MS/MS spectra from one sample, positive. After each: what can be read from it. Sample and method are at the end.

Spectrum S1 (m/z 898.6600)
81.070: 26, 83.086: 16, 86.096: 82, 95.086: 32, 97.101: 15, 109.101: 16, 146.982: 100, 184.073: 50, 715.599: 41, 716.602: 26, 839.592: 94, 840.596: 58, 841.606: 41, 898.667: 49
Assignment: Small ions: 109.101 C8H13+, 97.101 C7H13+, 95.086 C7H11+, 86.096 C5H12N+, 83.086 C6H11+, 81.070 C6H9+. Elutes at 487 s.

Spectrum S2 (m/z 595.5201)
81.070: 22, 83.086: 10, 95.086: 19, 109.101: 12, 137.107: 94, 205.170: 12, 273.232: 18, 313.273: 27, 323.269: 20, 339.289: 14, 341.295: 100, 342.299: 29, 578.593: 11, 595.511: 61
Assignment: Tentative formulas, best first: C39H67N2O2+ 0.87. Top candidate: [M+H]+ of C39H66N2O2. Under C39H67N2O2+: fragment formulas: 341.295 C23H37N2+, 323.269 C19H35N2O2+, 273.232 C18H29N2+, 205.170 C13H21N2+, 137.107 C8H13N2+, 109.101 C8H13+, 95.086 C7H11+, 83.086 C6H11+, 81.070 C6H9+. Elutes at 589 s.

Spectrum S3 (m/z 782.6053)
81.070: 20 C6H9+, 85.101: 33 C6H13+, 86.096: 52 C5H12N+, 95.086: 19 C7H11+, 146.982: 100, 184.073: 19 C5H15NO4P+, 337.273: 25 C21H37O3+, 601.517: 25 C39H69O4+, 641.587: 25 C43H77O3+, 642.591: 16, 723.529: 29 C42H76O7P+ loss of C3H9N, 724.533: 19, 725.510: 29, 782.602: 23 precursor
Assignment: Composition C45H85NO7P+; not identified further. Class: Glycerophospholipids. A better scan would help confirm this. Elutes at 493 s.

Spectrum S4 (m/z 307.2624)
81.070: 75 C6H9+, 83.086: 11 C6H11+, 95.086: 100 C7H11+, 96.089: 8, 97.101: 8 C7H13+, 109.101: 46 C8H13+, 121.101: 9, 123.117: 18, 137.132: 10 C10H17+, 151.148: 8 C11H19+, 182.117: 7, 187.148: 7, 208.206: 9, 307.263: 21 precursor
Assignment: Ion C20H35O2+, likely [M+H]+ of C20H34O2; structure open. Elutes at 499 s.

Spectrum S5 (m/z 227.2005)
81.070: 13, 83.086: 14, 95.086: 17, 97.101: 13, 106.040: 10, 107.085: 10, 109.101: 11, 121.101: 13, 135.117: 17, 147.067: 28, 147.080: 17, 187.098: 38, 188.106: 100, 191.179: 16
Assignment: Composition C14H27O2+; not identified further. Much of the strong signal is not assigned to this ion. Elutes at 530 s.

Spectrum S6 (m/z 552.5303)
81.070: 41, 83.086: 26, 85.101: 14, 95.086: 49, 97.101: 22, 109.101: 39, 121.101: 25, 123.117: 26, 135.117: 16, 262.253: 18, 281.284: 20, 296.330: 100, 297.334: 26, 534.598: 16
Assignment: Small ions: 109.101 C8H13+, 97.101 C7H13+, 95.086 C7H11+, 85.101 C6H13+, 83.086 C6H11+, 81.070 C6H9+. Elutes at 555 s.

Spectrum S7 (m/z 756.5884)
81.070: 27 C6H9+, 85.101: 42 C6H13+, 86.097: 62 C5H12N+, 95.086: 31 C7H11+, 97.101: 21 C7H13+, 146.982: 90, 184.073: 29 C5H15NO4P+, 339.289: 100 C21H39O3+, 340.293: 26, 418.308: 28 C22H45NO4P+, 551.541: 25 C36H71O3+, 697.515: 91 C40H74O7P+ loss of C3H9N, 698.516: 44, 756.587: 57 precursor
Assignment: Composition C43H83NO7P+; not identified further. A better scan would help confirm this. Elutes at 483 s.

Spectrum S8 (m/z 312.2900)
81.070: 6 C6H9+, 83.086: 8 C6H11+, 85.101: 9 C6H13+, 95.086: 7 C7H11+, 97.101: 7 C7H13+, 103.075: 14 C5H11O2+, 109.101: 3, 117.091: 7 C6H13O2+, 121.101: 3, 135.117: 3, 161.096: 3, 271.263: 100 C17H35O2+ loss of C2H3N, 272.266: 24, 312.291: 4 precursor
Assignment: Ion formula probably C19H38NO2+. Elutes at 514 s.

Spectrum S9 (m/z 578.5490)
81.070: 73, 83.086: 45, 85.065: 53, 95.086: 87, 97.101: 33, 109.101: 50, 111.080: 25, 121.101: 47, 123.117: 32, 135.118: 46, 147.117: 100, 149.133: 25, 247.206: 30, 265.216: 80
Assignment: Tentative formulas, best first: C37H72NO3+ 0.63. Top candidate: [M+H]+ of C37H71NO3. Under C37H72NO3+: peaks explained: 265.216 C17H29O2+, 247.206 C17H27O+, 147.117 C11H15+, 111.080 C7H11O+, 109.101 C8H13+, 97.101 C7H13+, 95.086 C7H11+, 85.065 C5H9O+, 83.086 C6H11+, 81.070 C6H9+. Elutes at 574 s.

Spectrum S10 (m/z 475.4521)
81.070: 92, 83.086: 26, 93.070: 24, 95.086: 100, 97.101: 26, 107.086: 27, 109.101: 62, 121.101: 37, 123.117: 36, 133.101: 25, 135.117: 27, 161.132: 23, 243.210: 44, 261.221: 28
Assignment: Small ions: 161.132 C12H17+, 133.101 C10H13+, 109.101 C8H13+, 107.086 C8H11+, 97.101 C7H13+, 95.086 C7H11+, 93.070 C7H9+, 83.086 C6H11+, 81.070 C6H9+. Tentative formulas, best first: C32H59O2+ 0.47. Elutes at 573 s.

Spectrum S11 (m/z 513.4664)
81.070: 46 C6H9+, 95.086: 67 C7H11+, 107.086: 32 C8H11+, 109.101: 57 C8H13+, 119.086: 100 C9H11+, 121.101: 33, 123.117: 31, 133.101: 64 C10H13+, 135.117: 31, 147.117: 19 C11H15+, 149.133: 37, 163.148: 34 C12H19+, 191.180: 25 C14H23+, 273.257: 21 C20H33+
Assignment: Ion formula probably C35H61O2+. Elutes at 535 s.

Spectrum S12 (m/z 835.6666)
86.097: 68 C5H12N+, 87.100: 3, 146.982: 67 C2H5NaO4P+, 184.073: 4, 264.268: 3, 612.608: 7, 613.612: 3, 652.600: 100, 653.605: 55, 654.612: 7, 776.593: 64 C44H84NNaO6P+ loss of C3H9N, 777.597: 41, 778.602: 7, 835.666: 36 precursor
Assignment: Probably SM 42:2;O2, C47H93N2O6P, as [M+Na]+. Elutes at 495 s.

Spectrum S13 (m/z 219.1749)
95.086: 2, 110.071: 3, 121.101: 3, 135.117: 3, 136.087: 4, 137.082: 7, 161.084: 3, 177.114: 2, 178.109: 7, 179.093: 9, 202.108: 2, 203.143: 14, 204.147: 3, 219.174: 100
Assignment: Ion formula probably C15H23O+. Elutes at 517 s.

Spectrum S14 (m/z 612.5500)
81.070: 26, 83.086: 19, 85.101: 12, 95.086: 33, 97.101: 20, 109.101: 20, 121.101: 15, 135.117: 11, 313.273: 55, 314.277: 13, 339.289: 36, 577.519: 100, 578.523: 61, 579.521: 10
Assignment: Small ions: 109.101 C8H13+, 97.101 C7H13+, 95.086 C7H11+, 85.101 C6H13+, 83.086 C6H11+, 81.070 C6H9+. Elutes at 567 s.

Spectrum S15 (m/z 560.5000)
81.070: 100 C6H9+, 83.086: 30 C6H11+, 93.070: 38 C7H9+, 95.086: 80 C7H11+, 107.085: 62 C8H11+, 109.101: 82 C8H13+, 119.086: 38 C9H11+, 121.101: 70, 123.117: 30, 135.117: 48, 147.117: 34 C11H15+, 149.133: 36, 306.279: 30 C20H36NO+, 560.504: 92 precursor
Assignment: Probably Cer 34:1;O2, C34H67NO3, as [M+Na]+. This ion alone may not settle the call. Elutes at 587 s.

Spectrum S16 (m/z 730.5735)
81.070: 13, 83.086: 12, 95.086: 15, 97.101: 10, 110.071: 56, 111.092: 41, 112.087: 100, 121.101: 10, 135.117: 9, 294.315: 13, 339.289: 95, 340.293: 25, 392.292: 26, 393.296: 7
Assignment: Composition C41H81NO7P+; not identified further. Elutes at 504 s.

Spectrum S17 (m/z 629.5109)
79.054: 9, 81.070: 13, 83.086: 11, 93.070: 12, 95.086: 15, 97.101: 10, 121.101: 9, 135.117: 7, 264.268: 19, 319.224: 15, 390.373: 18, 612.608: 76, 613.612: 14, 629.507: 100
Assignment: Small ions: 97.101 C7H13+, 95.086 C7H11+, 93.070 C7H9+, 83.086 C6H11+, 81.070 C6H9+, 79.054 C6H7+. Elutes at 540 s.

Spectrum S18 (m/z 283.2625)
81.070: 77 C6H9+, 83.086: 100 C6H11+, 85.101: 65 C6H13+, 93.070: 38 C7H9+, 95.086: 92 C7H11+, 97.101: 91 C7H13+, 107.086: 48 C8H11+, 109.101: 60 C8H13+, 111.117: 42 C8H15+, 121.101: 72, 135.117: 72, 149.133: 58, 163.148: 42, 247.242: 58 C18H31+ loss of 2 H2O
Assignment: Ion C18H35O2+, likely [M+H]+ of C18H34O2; structure open. Class: Fatty Acyls. Elutes at 555 s.

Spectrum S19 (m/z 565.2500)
95.086: 8 C7H11+, 159.081: 9 C11H11O+, 215.143: 14 C15H19O+, 223.052: 100 C11H12O3P+, 224.055: 10, 241.063: 16 C11H14O4P+, 271.205: 11 C19H27O+, 279.114: 31 C15H20O3P+, 397.061: 11 C17H19O7P2+, 453.122: 33 C21H27O7P2+, 454.125: 8, 509.185: 62 C25H35O7P2+ loss of C4H8, 510.188: 18, 565.247: 8 precursor
Assignment: Ion formula probably C29H43O7P2+. Elutes at 503 s.

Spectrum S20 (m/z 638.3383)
159.081: 12 C11H11O+, 215.144: 19 C15H19O+, 223.052: 94 C11H12O3P+, 271.205: 33 C19H27O+, 279.114: 60 C15H20O3P+, 335.177: 40 C19H28O3P+, 397.060: 14 C17H19O7P2+, 453.123: 35 C21H27O7P2+, 509.185: 99 C25H35O7P2+, 510.188: 35, 565.247: 54 C29H43O7P2+ loss of C4H11N, 566.251: 17, 621.311: 100 C33H51O7P2+ loss of NH3, 622.313: 43
Assignment: Tentatively CC(C)(C)c1ccc(OP2OCC3(CO2)COP(=O)(Oc2ccc(C(C)(C)C)cc2C(C)(C)C)OC3)c(C(C)(C)C)c1 (C33H50O7P2, [M+NH4]+). Elutes at 543 s.
Structure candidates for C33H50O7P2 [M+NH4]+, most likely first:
  CC(C)(C)c1ccc(OP2OCC3(CO2)COP(=O)(Oc2ccc(C(C)(C)C)cc2C(C)(C)C)OC3)c(C(C)(C)C)c1: 0.54
  none of these: 0.46

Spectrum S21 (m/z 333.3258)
81.071: 2 C6H9+, 83.086: 1 C6H11+, 95.087: 2 C7H11+, 107.086: 1, 109.077: 2, 121.103: 1, 123.092: 18 C7H11N2+, 124.096: 1, 135.118: 1, 208.209: 1, 221.131: 1, 318.308: 2, 319.244: 2, 333.326: 100 precursor
Assignment: Ion formula probably C22H41N2+. Elutes at 566 s.

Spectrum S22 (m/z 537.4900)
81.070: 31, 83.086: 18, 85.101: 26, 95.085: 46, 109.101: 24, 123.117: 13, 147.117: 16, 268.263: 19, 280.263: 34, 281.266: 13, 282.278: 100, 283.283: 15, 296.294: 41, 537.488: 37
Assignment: Ion formula probably C34H65O4+. This ion alone may not settle the call. Elutes at 538 s.

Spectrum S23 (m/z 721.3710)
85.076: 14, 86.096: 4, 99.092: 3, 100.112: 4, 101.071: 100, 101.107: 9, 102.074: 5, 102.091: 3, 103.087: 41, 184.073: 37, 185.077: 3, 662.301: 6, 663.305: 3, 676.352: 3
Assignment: Small ions: 103.087 C4H11N2O+, 101.107 C5H13N2+, 101.071 C4H9N2O+, 85.076 C4H9N2+. Elutes at 501 s.

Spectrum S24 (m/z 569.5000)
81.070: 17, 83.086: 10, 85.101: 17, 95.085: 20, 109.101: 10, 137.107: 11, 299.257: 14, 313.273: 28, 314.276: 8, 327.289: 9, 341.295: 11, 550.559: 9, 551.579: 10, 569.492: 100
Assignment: Small ions: 137.107 C8H13N2+, 109.101 C8H13+, 95.085 C7H11+, 85.101 C6H13+, 83.086 C6H11+, 81.070 C6H9+. Tentative formulas, best first: C32H65N4O4+ 0.11. Elutes at 577 s.

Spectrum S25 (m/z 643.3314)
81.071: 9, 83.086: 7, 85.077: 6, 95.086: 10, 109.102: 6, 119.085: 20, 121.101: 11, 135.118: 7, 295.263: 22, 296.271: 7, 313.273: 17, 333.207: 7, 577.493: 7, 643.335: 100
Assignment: Small ions: 119.085 C9H11+, 95.086 C7H11+, 85.077 C4H9N2+, 83.086 C6H11+, 81.071 C6H9+. Elutes at 522 s.

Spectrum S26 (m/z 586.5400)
81.070: 18 C6H9+, 83.086: 13 C6H11+, 85.101: 21 C6H13+, 95.086: 25 C7H11+, 97.101: 10 C7H13+, 109.101: 16 C8H13+, 123.117: 8, 285.242: 8 C17H33O3+, 299.257: 15 C18H35O3+, 313.273: 100 C19H37O3+, 314.277: 24, 327.289: 8 C20H39O3+, 551.510: 30, 552.513: 13
Assignment: Ion C35H72NO5+, likely [M+NH4]+ of C35H68O5; structure open. Class: Glycerolipids. Elutes at 580 s.

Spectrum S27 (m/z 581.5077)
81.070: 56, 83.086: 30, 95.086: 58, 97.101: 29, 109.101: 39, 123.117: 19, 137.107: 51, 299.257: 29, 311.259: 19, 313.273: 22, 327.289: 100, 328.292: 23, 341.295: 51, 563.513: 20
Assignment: Small ions: 137.107 C8H13N2+, 109.101 C8H13+, 97.101 C7H13+, 95.086 C7H11+, 83.086 C6H11+, 81.070 C6H9+. Elutes at 533 s.

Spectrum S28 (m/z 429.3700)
85.101: 3, 95.086: 3, 136.088: 2, 149.096: 6 C10H13O+, 163.112: 12 C11H15O+, 164.083: 23 C10H12O2+•, 165.091: 100 C10H13O2+, 166.094: 9, 175.112: 3, 177.091: 6 C11H13O2+, 191.107: 7 C12H15O2+, 205.122: 12 C13H17O2+, 219.138: 4, 429.373: 25 precursor
Assignment: Ion C29H49O2+, likely [M+H]+ of C29H48O2; structure open. Class: Prenol lipids. Elutes at 569 s.
Structure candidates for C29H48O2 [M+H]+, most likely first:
  C=C(C)CCCC(C)CCCC(C)CCCC1(C)CCc2c(C)c(O)c(C)c(C)c2O1: 0.30
  C=C(C)C(CCC(C)CCCC(C)C)CCC1(C)CCc2c(C)c(O)c(C)c(C)c2O1: 0.03
  none of these: 0.67

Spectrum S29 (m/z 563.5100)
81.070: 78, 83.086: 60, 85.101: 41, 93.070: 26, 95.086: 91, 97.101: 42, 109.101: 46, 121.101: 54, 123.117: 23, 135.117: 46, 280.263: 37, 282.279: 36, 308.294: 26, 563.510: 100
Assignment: Small ions: 109.101 C8H13+, 97.101 C7H13+, 95.086 C7H11+, 93.070 C7H9+, 85.101 C6H13+, 83.086 C6H11+, 81.070 C6H9+. Elutes at 543 s.

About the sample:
The study covers: Homo sapiens, Propionibacterium acnes
MS platform: Q Exactive
Preparation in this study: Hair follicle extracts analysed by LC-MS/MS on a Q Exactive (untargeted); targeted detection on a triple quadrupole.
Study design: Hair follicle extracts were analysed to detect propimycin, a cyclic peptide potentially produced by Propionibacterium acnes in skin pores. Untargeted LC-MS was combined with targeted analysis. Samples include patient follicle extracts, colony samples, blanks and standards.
Sample metadata: material: hair follicle extract
Data set: hair follicles propimycin detection
